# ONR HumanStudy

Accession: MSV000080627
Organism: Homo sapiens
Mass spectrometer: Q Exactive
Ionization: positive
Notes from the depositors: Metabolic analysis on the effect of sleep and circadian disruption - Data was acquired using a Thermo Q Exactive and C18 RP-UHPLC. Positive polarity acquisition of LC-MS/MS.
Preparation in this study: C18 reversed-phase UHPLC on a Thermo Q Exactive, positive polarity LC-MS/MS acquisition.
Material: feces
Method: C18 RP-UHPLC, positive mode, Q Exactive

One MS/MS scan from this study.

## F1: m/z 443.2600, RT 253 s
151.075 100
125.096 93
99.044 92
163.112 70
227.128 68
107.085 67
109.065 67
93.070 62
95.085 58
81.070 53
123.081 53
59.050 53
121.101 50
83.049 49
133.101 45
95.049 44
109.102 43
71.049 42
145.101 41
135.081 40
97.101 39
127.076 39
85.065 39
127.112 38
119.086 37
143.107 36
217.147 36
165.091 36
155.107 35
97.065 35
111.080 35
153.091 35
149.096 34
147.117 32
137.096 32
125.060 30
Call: Best ion formula, uncertain: C23H39O8+. Another ion of the same compound would help confirm this.
